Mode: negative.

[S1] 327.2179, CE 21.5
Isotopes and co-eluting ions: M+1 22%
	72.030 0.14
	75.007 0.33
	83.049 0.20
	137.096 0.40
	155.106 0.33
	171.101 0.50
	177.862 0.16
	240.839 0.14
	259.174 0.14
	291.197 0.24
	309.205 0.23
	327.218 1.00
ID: Tentative composition C18H31O5-. A better scan would help confirm this. Observed at 1.4 min.

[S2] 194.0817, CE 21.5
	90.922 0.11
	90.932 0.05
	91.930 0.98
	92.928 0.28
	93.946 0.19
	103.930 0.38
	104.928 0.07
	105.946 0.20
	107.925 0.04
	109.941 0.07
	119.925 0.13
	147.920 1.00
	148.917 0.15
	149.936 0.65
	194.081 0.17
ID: Likely inorganic or metal-containing ion. The spectrum may be mixed. Observed at 1.4 min.

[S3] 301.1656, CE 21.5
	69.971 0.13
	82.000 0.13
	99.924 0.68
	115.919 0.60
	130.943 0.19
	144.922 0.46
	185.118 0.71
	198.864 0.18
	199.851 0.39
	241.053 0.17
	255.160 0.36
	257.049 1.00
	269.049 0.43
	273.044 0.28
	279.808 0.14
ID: Ion formula C15H25O6-; adduct and structure open. Some main peaks are unassigned, so the spectrum may be mixed. The spectrum may be mixed. Observed at 1.4 min.

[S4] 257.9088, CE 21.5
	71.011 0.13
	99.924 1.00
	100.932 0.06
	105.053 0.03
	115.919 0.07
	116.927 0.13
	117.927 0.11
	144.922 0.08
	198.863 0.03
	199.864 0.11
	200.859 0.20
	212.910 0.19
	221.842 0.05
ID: Likely inorganic or metal-containing ion. The spectrum may be mixed. Observed at 1.4 min.

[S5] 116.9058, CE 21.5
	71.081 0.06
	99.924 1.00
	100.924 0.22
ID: Likely inorganic or metal-containing ion. A better scan would help confirm this. The spectrum may be mixed. Observed at 1.4 min.

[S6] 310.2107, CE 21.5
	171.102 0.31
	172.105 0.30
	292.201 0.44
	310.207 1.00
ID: Ion formula C18H29O4-; adduct and structure open. The selected precursor is its M+1 isotope peak. The spectrum may be mixed. Observed at 1.4 min.

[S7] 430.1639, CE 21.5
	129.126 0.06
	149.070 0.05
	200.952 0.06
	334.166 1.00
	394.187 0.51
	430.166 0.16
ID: Tentative composition C20H29ClNO7-. This ion alone may not settle the call. Observed at 1.4 min.
Fragment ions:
334.166 C18H24NO5- (C2H5ClO2 lost)
394.187 C20H28NO7- (HCl lost)
430.166 C20H29ClNO7- precursor

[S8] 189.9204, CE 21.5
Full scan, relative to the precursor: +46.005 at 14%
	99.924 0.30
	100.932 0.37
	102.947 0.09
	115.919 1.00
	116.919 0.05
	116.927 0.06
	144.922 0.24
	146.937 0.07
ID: Likely inorganic or metal-containing ion. Observed at 1.5 min.

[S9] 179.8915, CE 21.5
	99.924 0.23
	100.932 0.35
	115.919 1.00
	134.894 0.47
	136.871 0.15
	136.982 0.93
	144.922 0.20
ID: Likely inorganic or metal-containing ion. The spectrum may be mixed. Observed at 1.4 min.

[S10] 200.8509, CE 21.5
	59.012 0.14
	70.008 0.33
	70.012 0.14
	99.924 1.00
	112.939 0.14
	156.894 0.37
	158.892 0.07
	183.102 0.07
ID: Likely inorganic or metal-containing ion. A better scan would help confirm this. The spectrum may be mixed. Observed at 1.4 min.

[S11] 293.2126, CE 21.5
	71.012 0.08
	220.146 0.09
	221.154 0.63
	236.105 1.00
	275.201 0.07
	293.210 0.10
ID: Likely formula C18H30O3 ([M-H]-, ion C18H29O3-). The spectrum may be mixed. Observed at 1.4 min.

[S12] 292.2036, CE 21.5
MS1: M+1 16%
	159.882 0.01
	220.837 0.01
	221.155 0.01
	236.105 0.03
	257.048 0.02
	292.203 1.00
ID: Ion formula C15H31O3S-; adduct and structure open. The selected precursor is its M+1 isotope peak. Observed at 1.5 min.

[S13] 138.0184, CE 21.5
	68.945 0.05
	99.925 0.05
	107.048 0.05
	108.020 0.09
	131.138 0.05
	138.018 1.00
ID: Likely inorganic or metal-containing ion. A better scan would help confirm this. Observed at 1.4 min.

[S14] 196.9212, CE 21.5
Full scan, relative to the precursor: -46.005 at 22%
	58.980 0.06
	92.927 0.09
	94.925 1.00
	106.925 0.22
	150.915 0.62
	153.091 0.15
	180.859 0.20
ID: Likely inorganic or metal-containing ion. A better scan would help confirm this. Observed at 1.4 min.

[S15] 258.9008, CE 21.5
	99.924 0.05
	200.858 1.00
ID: Likely inorganic or metal-containing ion. A better scan would help confirm this. Observed at 1.4 min.

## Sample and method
Source: Solanum lycopersicum
MS platform: Thermo Q Exactive Plus Orbitrap
Run details: method: C30 reversed phase, negative mode; treatment: control (no waterlogging); strain: Moneymaker; extract: isopropanol/chloroform/methanol lipid extraction; material: roots
Data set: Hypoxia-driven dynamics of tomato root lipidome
